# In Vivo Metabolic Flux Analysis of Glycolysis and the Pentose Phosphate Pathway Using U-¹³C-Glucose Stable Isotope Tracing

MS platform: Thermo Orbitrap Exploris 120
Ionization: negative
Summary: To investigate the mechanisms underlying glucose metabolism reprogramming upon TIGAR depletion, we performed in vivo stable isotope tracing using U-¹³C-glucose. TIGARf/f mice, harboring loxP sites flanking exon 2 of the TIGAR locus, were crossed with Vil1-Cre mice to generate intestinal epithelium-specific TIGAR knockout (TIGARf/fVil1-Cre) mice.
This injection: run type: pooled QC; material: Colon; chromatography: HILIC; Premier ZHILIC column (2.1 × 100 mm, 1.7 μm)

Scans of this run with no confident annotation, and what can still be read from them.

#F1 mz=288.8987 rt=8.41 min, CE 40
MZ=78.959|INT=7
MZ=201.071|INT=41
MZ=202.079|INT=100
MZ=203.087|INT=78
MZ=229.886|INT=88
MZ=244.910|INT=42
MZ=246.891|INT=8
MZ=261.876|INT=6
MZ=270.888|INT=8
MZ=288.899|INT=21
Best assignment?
Mass differences fit CO2 to 244.910. No formula scored well. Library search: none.

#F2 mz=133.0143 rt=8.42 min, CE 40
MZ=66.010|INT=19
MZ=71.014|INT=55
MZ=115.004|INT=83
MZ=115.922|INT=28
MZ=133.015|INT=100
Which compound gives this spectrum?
The ion is C4H5O5-. A better scan would help confirm this. (p = 0.98) The spectrum may be mixed.
Peak assignments: m/z 71.014 C3H3O2-; m/z 115.004 C4H3O4-; m/z 133.015 C4H5O5- precursor

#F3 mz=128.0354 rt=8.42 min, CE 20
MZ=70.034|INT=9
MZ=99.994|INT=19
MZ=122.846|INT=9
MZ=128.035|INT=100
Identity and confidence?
Best ion formula, uncertain: C5H6NO3-.

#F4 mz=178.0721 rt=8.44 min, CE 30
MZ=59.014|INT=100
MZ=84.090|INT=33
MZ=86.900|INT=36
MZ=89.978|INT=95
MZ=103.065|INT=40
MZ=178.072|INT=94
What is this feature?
C6H12NO5-; most likely C6H13NO5 as [M-H]-. No structure assigned. The spectrum may be mixed.

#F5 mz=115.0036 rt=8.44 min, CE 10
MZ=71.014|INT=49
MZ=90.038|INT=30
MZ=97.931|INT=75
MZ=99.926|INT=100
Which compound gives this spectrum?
C4H3O4-; most likely C4H4O4 as [M-H]-. No structure assigned. The spectrum may be mixed.

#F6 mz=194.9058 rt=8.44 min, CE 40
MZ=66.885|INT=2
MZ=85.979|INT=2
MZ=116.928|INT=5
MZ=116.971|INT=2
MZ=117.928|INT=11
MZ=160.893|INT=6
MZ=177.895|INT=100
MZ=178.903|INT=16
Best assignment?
Likely inorganic or metal-containing ion. (p = 0.80)

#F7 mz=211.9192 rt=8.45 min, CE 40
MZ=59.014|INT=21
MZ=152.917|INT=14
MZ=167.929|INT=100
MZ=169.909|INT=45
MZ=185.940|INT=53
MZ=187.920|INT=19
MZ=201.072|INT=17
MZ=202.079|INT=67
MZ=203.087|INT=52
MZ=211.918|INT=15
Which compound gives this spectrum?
Likely inorganic or metal-containing ion. (p = 0.80)

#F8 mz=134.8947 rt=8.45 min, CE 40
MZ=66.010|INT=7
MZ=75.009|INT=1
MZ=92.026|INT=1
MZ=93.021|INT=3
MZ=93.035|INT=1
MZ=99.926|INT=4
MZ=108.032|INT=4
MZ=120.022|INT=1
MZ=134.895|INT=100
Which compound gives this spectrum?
No formula scored well. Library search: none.
